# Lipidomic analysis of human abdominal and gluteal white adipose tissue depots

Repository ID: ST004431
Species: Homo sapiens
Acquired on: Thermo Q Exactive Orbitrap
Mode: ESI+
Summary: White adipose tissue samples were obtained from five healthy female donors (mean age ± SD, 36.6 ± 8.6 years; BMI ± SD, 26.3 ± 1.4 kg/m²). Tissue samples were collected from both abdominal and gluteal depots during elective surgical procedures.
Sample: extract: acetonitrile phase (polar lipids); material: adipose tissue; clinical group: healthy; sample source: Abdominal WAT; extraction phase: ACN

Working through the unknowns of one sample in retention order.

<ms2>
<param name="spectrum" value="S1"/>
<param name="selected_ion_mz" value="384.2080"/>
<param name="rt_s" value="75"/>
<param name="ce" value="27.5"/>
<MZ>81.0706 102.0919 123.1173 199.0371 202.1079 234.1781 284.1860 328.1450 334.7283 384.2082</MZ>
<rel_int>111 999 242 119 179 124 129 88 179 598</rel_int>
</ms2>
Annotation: The ion is C18H32NaO7+. What was isolated is the M+1 isotope of that ion.

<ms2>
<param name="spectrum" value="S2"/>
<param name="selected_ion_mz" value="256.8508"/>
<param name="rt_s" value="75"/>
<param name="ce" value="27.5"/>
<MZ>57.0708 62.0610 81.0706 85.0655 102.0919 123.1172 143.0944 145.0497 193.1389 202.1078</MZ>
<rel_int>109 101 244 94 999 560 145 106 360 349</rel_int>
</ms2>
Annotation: Unassigned. The spectrum may be mixed.

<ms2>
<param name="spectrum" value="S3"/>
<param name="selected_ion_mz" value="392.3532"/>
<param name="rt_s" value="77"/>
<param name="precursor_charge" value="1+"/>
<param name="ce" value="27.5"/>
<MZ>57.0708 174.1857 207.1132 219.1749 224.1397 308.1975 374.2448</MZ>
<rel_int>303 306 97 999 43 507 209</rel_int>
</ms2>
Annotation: C25H46NO2+; most likely C25H46NO2 as [M]+. No structure assigned. Estimated probability 0.80. The spectrum may be mixed.
Fragment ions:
219.1749: C15H23O+
174.1857: C10H24NO+
57.0708: C4H9+
Chance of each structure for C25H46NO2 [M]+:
CCCCCCCOC[N+](C)(C)Cc1cc(C(C)(C)C)c(O)c(C(C)(C)C)c1 (0.46)
other (0.54)
